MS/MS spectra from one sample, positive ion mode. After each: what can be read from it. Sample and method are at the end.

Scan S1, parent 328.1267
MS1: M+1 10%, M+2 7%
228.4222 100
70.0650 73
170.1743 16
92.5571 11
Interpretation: The ion is C12H23KN3O5+. This ion alone may not settle the call. Some main peaks are unassigned, so the spectrum may be mixed. It comes off at 7.4 min. Collision energy 50.

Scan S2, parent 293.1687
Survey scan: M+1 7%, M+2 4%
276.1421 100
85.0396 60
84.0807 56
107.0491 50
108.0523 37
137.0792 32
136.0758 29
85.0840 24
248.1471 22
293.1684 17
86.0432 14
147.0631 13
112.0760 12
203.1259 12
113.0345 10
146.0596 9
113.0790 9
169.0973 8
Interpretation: C15H22N3O3+; most likely C15H21N3O3 as [M+H]+. No structure assigned. The selected precursor is its M+1 isotope peak. It comes off at 7.4 min. Collision energy 50.

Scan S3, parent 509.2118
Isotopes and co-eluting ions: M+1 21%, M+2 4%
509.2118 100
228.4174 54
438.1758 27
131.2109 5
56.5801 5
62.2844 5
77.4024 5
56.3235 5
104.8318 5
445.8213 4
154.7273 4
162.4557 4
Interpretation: Ion formula probably C23H30N6NaO6+. This scan alone may not settle the call. It comes off at 7.4 min. Collision energy 50.

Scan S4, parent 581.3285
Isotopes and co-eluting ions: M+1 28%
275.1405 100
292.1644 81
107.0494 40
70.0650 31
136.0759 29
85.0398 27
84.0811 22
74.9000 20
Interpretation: Small ions: 136.0759 C8H10NO+, 107.0494 C7H7O+, 85.0398 C3H5N2O+, 84.0811 C5H10N+, 70.0650 C4H8N+. Often a marker: 136.0759 (tyrosine immonium), 84.0811 (lysine or pipecolate immonium), 70.0650 (proline immonium); isomers are possible. No confident formula. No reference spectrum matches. It comes off at 7.5 min. Collision energy 50.

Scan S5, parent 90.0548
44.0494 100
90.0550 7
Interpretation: C3H8NO2+; most likely C3H7NO2 as [M+H]+. No structure assigned. This scan alone may not settle the call. It comes off at 7.5 min. Collision energy 50.
Ranked candidates for C3H7NO2 [M+H]+: Sarcosine, CNCC(=O)O: 33%; other: 67%
Annotated peaks: 90.0550 precursor; 44.0494 C2H6N+ loss of CH2O2

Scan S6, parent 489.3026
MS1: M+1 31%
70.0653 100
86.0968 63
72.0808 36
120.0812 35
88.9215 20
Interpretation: Small ions: 86.0968 C5H12N+, 72.0808 C4H10N+, 70.0653 C4H8N+. Often a marker: 86.0968 (leucine or isoleucine immonium), 70.0653 (proline immonium); isomers are possible. No confident formula. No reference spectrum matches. It comes off at 7.5 min. Collision energy 50.

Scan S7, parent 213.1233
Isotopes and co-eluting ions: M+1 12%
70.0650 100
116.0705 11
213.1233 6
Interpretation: Tentatively Pro-Pro, O=C(O)C1CCCN1C(=O)C1CCCN1 or a related isomer (C10H16N2O3, [M+H]+). Likely class: Carboxylic acids and derivatives. It comes off at 7.5 min. Collision energy 50.
Ranked candidates for C10H16N2O3 [M+H]+: Pro-Pro, O=C(O)C1CCCN1C(=O)C1CCCN1: 60%; other: 40%
Annotated peaks: 213.1233 precursor; 116.0705 C5H10NO2+ loss of C5H7NO; 70.0650 C4H8N+

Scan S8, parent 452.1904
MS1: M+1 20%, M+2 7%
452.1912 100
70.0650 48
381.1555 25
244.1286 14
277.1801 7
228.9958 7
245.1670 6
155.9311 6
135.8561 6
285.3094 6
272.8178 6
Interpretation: C18H31KN5O6+; most likely C18H31N5O6 as [M+K]+. No structure assigned. Likely class: Polypeptides. This ion alone may not settle the call. It comes off at 7.5 min. Collision energy 50.
Annotated peaks: 452.1912 precursor; 245.1670 C15H26K+; 244.1286 C10H18N3O4+; 70.0650 C4H8N+

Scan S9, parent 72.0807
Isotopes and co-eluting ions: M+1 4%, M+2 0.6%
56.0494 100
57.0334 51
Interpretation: The ion is C4H10N+. Possibly formed in the source. It comes off at 7.5 min. Collision energy 50.
Annotated peaks: 56.0494 C3H6N+ loss of CH4

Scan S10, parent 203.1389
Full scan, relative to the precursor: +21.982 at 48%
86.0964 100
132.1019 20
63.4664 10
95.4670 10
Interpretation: C9H19N2O3+; most likely C9H18N2O3 as [M+H]+. No structure assigned. It comes off at 7.5 min. Collision energy 50.
Ranked candidates for C9H18N2O3 [M+H]+: Ala-Leu, CC(C)CC(NC(=O)C(C)N)C(=O)O: 27%; Ala-Ile, CCC(C)C(NC(=O)C(C)N)C(=O)O: 10%; other: 63%
Annotated peaks: 132.1019 C6H14NO2+ loss of C3H5NO; 86.0964 C5H12N+

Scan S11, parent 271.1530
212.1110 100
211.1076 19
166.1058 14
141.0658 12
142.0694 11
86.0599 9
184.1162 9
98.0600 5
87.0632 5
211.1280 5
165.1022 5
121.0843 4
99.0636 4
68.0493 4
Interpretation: Small ions: 98.0600 C5H8NO+, 86.0599 C4H8NO+. No confident formula. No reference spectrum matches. The spectrum may be mixed. It comes off at 7.5 min. Collision energy 50.

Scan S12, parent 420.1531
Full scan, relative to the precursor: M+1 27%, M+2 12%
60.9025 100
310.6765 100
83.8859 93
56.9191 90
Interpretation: The ion is C18H27KN3O6+. This ion alone may not settle the call. Some main peaks are unassigned, so the spectrum may be mixed. It comes off at 7.5 min. Collision energy 50.

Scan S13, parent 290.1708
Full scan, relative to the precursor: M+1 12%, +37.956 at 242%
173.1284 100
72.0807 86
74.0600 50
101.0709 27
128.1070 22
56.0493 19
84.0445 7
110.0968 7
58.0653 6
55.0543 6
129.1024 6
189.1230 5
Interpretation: Tentatively Thr-Val-Ala, CC(NC(=O)C(NC(=O)C(N)C(C)O)C(C)C)C(=O)O or a related isomer (C12H23N3O5, [M+H]+). It comes off at 7.5 min. Collision energy 50.
Ranked candidates for C12H23N3O5 [M+H]+: Thr-Val-Ala, CC(NC(=O)C(NC(=O)C(N)C(C)O)C(C)C)C(=O)O: 61%; other: 39%
Annotated peaks: 189.1230 C8H17N2O3+; 173.1284 C8H17N2O2+; 129.1024 C6H13N2O+; 128.1070 C7H14NO+; 110.0968 C7H12N+; 101.0709 C4H9N2O+; 84.0445 C4H6NO+; 74.0600 C3H8NO+; 72.0807 C4H10N+; 58.0653 C3H8N+; 56.0493 C3H6N+; 55.0543 C4H7+

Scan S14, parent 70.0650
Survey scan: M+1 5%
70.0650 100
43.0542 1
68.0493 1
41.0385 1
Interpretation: The ion is C4H8N+. Possibly formed in the source. It comes off at 7.5 min. Collision energy 50.
Annotated peaks: 70.0650 precursor; 43.0542 C3H7+ loss of HCN; 41.0385 C3H5+ loss of CH3N

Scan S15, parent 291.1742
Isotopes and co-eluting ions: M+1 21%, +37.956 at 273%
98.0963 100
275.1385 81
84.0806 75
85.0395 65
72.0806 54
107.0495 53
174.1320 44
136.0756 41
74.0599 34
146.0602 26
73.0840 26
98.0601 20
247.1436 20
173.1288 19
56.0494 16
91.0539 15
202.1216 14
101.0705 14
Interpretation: Tentatively Thr-Val-Ala, CC(NC(=O)C(NC(=O)C(N)C(C)O)C(C)C)C(=O)O or a related isomer (C12H23N3O5, [M+H]+). The selected precursor is its M+1 isotope peak. It comes off at 7.5 min. Collision energy 50.

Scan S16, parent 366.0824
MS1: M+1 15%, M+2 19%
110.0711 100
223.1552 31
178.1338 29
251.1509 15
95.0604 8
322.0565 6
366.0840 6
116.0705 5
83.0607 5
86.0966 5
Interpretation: Small ions: 116.0705 C5H10NO2+, 110.0711 C5H8N3+, 95.0604 C5H7N2+, 83.0607 C4H7N2+. Often a marker: 110.0711 (histidine immonium); isomers are possible. No confident formula. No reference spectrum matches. It comes off at 7.5 min. Collision energy 50.

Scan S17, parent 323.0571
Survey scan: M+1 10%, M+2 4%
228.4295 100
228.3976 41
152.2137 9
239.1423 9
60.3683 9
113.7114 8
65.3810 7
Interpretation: The ion is C11H16KN4O3S+. This ion alone may not settle the call. Some main peaks are unassigned, so the spectrum may be mixed. It comes off at 7.5 min. Collision energy 50.

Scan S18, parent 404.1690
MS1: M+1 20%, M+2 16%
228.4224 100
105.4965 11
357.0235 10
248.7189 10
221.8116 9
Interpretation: The ion is C17H27KN5O4+. This ion alone may not settle the call. Some main peaks are unassigned, so the spectrum may be mixed. It comes off at 7.5 min. Collision energy 50.

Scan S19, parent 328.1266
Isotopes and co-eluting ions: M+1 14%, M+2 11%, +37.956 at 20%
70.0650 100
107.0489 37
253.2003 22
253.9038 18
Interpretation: C12H23KN3O5+; most likely C12H23N3O5 as [M+K]+. No structure assigned. This ion alone may not settle the call. It comes off at 7.5 min. Collision energy 50.
Annotated peaks: 107.0489 C7H7O+; 70.0650 C4H8N+

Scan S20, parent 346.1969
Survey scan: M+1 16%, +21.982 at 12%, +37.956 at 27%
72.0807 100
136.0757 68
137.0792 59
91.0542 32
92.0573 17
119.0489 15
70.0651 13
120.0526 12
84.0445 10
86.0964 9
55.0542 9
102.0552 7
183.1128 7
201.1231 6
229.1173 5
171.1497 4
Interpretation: Tentatively Glu-Val-Val, CC(C)C(NC(=O)C(NC(=O)C(N)CCC(=O)O)C(C)C)C(=O)O or a related isomer (C15H27N3O6, [M+H]+). It comes off at 7.5 min. Collision energy 50.
Ranked candidates for C15H27N3O6 [M+H]+: Glu-Val-Val, CC(C)C(NC(=O)C(NC(=O)C(N)CCC(=O)O)C(C)C)C(=O)O: 9%; Val-Glu-Val, CC(C)C(N)C(=O)NC(CCC(=O)O)C(=O)NC(C(=O)O)C(C)C: 8%; Val-Val-Glu, CC(C)C(N)C(=O)NC(C(=O)NC(CCC(=O)O)C(=O)O)C(C)C: 4%; other: 79%
Annotated peaks: 229.1173 C10H17N2O4+; 201.1231 C9H17N2O3+; 183.1128 C9H15N2O2+; 171.1497 C9H19N2O+; 136.0757 C8H10NO+; 119.0489 C8H7O+; 102.0552 C4H8NO2+; 91.0542 C7H7+; 86.0964 C5H12N+; 84.0445 C4H6NO+; 72.0807 C4H10N+; 70.0651 C4H8N+; 55.0542 C4H7+

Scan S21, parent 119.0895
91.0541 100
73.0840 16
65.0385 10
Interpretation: No confident formula. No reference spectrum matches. The spectrum may be mixed. It comes off at 7.5 min. Collision energy 50.

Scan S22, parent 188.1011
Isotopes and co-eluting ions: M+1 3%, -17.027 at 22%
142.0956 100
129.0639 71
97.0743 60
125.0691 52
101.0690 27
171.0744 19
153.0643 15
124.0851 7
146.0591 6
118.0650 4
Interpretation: Mass differences fit NH3 to 171.0744, H2O + NH3 to 153.0643, CH2O2 to 142.0956. No confident formula. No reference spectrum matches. It comes off at 7.5 min. Collision energy 50.

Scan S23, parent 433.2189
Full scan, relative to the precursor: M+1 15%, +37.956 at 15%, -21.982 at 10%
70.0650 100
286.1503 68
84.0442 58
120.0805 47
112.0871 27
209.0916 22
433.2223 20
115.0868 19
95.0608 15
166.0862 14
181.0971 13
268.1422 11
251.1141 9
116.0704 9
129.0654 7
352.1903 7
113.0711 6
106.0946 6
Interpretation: C20H29N6O5+; most likely C20H28N6O5 as [M+H]+. No structure assigned. It comes off at 7.5 min. Collision energy 50.
Ranked candidates for C20H28N6O5 [M+H]+: N=C(N)NCCCC(NC(=O)C1CCC(=O)N1)C(=O)NC(Cc1ccccc1)C(=O)O (in silico): 13%; other: 87%
Annotated peaks: 433.2223 precursor; 286.1503 C11H20N5O4+; 251.1141 C11H15N4O3+; 209.0916 C10H13N2O3+; 181.0971 C9H13N2O2+; 166.0862 C9H12NO2+; 129.0654 C5H9N2O2+; 120.0805 C8H10N+; 116.0704 C5H10NO2+; 115.0868 C5H11N2O+; 113.0711 C5H9N2O+; 112.0871 C5H10N3+; 95.0608 C5H7N2+; 84.0442 C4H6NO+; 70.0650 C4H8N+

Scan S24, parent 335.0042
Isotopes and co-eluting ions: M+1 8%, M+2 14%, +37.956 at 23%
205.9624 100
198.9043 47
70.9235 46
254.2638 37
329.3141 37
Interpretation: Reads as inorganic or metal-containing ion. It comes off at 7.5 min. Collision energy 50.

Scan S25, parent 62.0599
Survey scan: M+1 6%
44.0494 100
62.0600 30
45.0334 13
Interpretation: [M+H]+ of C2H7NO: Ethanolamine, NCCO. Likely class: Organonitrogen compounds. It comes off at 7.5 min. Collision energy 50.
Ranked candidates for C2H7NO [M+H]+: Ethanolamine, NCCO: 94%; other: 6%
Annotated peaks: 62.0600 precursor; 45.0334 C2H5O+ loss of NH3; 44.0494 C2H6N+ loss of H2O

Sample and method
Species: Escherichia coli
Mass spectrometer: Thermo Orbitrap Exploris 240
Material: culture supernatant
Strain: clinical isolate
Dose: 4x MIC
Time: 2 h
Dataset: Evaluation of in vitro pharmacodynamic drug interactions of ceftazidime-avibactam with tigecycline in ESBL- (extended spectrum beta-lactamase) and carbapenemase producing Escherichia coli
